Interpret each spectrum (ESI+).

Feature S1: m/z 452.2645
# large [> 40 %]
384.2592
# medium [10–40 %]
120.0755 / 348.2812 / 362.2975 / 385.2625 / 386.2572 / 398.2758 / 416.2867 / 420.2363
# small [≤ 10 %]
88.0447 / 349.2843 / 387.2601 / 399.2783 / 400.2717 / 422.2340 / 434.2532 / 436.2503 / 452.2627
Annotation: Precursor loses CH4O to 420.2363, HCl to 416.2867. RT 3.8 min.

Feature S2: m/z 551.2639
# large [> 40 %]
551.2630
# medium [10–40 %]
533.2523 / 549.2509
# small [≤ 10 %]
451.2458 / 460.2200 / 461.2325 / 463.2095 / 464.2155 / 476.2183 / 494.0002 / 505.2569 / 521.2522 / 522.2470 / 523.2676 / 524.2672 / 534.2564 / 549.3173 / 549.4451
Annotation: Precursor loses H2O to 533.2523, CO to 523.2676, CH2O to 521.2522. RT 4.1 min.

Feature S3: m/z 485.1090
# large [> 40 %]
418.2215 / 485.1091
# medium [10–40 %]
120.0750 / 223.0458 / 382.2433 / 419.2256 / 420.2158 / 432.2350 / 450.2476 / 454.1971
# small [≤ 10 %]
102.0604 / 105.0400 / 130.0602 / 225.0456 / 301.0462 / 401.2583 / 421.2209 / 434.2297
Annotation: Reads as siloxane background ion. This scan alone may not settle the call. RT 4.1 min.

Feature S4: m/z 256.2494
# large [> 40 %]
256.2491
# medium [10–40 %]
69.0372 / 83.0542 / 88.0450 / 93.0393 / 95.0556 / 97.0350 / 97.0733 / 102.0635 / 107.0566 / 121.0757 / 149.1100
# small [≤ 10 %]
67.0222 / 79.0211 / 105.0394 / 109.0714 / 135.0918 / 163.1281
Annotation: Unknown. RT 4.1 min.

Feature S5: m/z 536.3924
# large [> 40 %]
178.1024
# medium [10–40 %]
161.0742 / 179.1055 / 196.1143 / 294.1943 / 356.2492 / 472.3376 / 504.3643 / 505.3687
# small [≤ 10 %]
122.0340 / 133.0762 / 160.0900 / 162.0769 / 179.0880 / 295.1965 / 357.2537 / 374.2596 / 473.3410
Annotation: Precursor loses CH4O to 504.3643. By mass alone: 133.0762 C8H9N2+. RT 4.1 min.

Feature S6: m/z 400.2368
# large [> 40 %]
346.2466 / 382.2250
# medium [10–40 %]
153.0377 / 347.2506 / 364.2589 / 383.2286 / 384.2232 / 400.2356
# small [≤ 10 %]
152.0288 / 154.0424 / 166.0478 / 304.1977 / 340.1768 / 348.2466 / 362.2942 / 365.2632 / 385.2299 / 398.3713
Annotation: Precursor loses H2O to 382.2250, HCl to 364.2589. RT 4.8 min.

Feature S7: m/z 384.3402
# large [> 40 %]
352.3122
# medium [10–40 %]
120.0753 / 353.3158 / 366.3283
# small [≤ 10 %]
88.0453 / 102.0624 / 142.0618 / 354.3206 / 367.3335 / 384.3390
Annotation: Precursor loses H2O to 366.3283, CH4O to 352.3122. RT 4.9 min.

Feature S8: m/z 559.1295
# large [> 40 %]
559.1295 [C26H25ClN6NaO3S+ precursor]
# medium [10–40 %]
357.0590 [C22H13O3S+]
# small [≤ 10 %]
223.0476 / 224.0467 / 225.0408 / 226.0282 / 227.0255 / 283.0367 / 284.9977 / 285.9980 [C11H6ClN3NaO3+] / 286.9954 / 299.0500 / 300.0507 / 301.0511 / 355.0613 / 356.0596 / 358.0593 / 557.2499
Annotation: Ion formula probably C26H25ClN6NaO3S+. This scan alone may not settle the call. RT 5.0 min.
Ranked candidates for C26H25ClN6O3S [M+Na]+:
N#CCCN(C1CCCC1)S(=O)(=O)c1ccc(Nc2ncc3c(n2)-c2ccc(Cl)cc2NC(=O)C3)cc1: 8%
[C-]#[N+]CCN(C1CCCC1)S(=O)(=O)c1ccc(Nc2ncc3c(n2)-c2ccc(Cl)cc2NC(=O)C3)cc1: 3%
something else: 89%

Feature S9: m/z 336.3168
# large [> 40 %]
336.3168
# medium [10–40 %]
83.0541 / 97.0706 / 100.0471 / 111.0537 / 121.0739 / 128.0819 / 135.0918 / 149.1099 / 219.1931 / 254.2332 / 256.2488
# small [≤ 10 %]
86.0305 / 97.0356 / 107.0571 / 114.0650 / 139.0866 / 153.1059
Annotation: By mass alone: 135.0918 C8H11N2+, 128.0819 C5H10N3O+. RT 5.2 min.

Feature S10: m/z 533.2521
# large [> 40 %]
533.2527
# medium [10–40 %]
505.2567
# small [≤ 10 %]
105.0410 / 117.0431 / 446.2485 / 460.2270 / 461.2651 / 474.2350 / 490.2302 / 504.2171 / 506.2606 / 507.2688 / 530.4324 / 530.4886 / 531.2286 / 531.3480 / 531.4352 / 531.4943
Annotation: Ion formula probably C30H38NaO7+. This scan alone may not settle the call. RT 5.2 min.

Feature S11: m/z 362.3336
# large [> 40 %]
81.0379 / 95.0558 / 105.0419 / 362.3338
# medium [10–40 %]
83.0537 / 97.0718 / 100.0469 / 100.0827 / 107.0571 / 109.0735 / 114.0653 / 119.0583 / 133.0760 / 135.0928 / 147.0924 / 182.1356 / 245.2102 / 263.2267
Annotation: By mass alone: 133.0760 C8H9N2+. RT 5.2 min.

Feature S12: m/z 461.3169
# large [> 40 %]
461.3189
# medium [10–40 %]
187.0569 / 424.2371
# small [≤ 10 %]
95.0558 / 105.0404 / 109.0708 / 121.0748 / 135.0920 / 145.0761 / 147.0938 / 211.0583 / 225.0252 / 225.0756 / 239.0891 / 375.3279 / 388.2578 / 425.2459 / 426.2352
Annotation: By mass alone: 145.0761 C9H9N2+, 135.0920 C8H11N2+. RT 5.3 min.

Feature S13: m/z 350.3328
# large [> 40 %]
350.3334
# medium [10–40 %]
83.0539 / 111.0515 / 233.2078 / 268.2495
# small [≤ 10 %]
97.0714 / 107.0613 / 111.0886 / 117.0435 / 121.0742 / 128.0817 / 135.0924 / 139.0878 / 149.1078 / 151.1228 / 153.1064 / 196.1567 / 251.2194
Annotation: By mass alone: 149.1078 C9H13N2+, 128.0817 C5H10N3O+. RT 5.5 min.

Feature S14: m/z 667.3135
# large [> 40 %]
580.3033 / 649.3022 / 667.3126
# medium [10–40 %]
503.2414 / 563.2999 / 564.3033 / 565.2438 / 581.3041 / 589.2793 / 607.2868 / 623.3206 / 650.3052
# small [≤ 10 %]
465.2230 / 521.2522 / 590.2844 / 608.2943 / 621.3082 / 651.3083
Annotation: Ion formula probably C38H43N4O7+. RT 5.6 min.

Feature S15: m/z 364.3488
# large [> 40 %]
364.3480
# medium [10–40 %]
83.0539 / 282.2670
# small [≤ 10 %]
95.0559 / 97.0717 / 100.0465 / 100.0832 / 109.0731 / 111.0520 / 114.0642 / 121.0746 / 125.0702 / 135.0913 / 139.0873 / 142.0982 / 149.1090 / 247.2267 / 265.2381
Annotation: By mass alone: 135.0913 C8H11N2+. RT 5.7 min.

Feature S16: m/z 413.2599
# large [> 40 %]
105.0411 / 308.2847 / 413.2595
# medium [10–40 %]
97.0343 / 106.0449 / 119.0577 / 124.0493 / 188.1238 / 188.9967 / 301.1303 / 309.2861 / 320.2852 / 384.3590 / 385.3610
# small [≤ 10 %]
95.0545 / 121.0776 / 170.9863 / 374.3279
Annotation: Not annotated. RT 5.9 min.

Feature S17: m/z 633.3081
# large [> 40 %]
591.2601 [C35H35N4O5+ (loss of C3H6)] / 593.2748 [C35H37N4O5+ (loss of C3H4)] / 633.3072 [C38H41N4O5+ precursor]
# medium [10–40 %]
533.2527 [C33H33N4O3+] / 575.2993 / 592.2621 / 594.2781
# small [≤ 10 %]
460.2191 / 473.2296 / 487.2465 / 531.2390 [C33H31N4O3+] / 532.2487 [C35H34NO4+] / 534.2573 / 573.2849 [C36H37N4O3+ (loss of C2H4O2)] / 576.3062 / 595.2793 / 630.4927 / 631.4653
Annotation: Ion formula probably C38H41N4O5+. This ion alone may not settle the call. RT 5.9 min.

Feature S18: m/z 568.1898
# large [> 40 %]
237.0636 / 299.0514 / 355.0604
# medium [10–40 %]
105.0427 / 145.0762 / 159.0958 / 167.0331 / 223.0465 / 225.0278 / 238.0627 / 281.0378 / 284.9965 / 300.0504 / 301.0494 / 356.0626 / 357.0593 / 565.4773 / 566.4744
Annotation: Ranked ion formulas (unconfirmed): C23H30N5O12+, score 0.14. By mass alone: 145.0762 C9H9N2+. RT 6.0 min.

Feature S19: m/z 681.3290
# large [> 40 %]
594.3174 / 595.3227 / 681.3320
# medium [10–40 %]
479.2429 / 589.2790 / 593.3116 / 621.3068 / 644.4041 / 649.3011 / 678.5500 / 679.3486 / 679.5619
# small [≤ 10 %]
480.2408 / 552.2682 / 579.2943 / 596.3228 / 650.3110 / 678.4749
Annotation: Precursor loses CH4O to 649.3011, C2H4O2 to 621.3068. RT 6.0 min.

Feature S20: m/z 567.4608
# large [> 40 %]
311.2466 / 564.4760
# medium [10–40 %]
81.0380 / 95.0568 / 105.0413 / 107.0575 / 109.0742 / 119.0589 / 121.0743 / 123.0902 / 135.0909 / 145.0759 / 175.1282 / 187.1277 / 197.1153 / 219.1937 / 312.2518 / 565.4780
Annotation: By mass alone: 145.0759 C9H9N2+. RT 6.2 min.

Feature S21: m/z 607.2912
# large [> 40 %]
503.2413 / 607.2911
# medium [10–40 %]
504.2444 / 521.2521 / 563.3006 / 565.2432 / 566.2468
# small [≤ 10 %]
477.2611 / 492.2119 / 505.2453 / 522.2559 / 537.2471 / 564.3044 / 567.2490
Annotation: Precursor loses C3H6 to 565.2432, CO2 to 563.3006. RT 6.3 min.

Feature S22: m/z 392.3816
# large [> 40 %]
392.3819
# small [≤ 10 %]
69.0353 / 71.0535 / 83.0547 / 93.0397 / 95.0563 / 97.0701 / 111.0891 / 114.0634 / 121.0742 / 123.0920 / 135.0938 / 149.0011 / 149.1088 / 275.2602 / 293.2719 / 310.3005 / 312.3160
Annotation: By mass alone: 123.0920 C7H11N2+. RT 6.5 min.

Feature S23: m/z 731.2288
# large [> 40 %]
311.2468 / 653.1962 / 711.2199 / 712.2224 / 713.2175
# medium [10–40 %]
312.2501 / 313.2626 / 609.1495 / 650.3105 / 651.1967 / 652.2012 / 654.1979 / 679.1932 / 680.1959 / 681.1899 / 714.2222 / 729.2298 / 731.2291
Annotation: Precursor loses H2O to 713.2175, HF to 711.2199. RT 6.7 min.

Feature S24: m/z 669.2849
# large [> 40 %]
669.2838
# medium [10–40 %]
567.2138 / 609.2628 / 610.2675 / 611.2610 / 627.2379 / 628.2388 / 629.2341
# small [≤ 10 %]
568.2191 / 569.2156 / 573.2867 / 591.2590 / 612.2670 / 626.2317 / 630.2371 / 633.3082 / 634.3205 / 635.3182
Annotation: Precursor loses HCl to 633.3082, C3H6 to 627.2379, C2H4O2 to 609.2628. RT 6.8 min.

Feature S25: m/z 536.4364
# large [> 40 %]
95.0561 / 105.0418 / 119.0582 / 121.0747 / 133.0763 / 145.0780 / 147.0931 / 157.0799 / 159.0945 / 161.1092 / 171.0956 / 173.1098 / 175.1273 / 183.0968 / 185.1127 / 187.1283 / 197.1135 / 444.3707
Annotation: By mass alone: 133.0763 C8H9N2+. RT 6.9 min.

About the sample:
Sample origin: Moorena bouillonii
Acquired on: impact HD
Run details: latitude and longitude as deposited: 13.27 N, 144.66 E; material: cyanobacterial biomass; extract: dichloromethane-methanol (2:1); shrimp association: shrimp; setting: Guam
Study: Moorena bouillonii extracts
Keywords: Cyanobacterium, Moorena bouillonii
Accession: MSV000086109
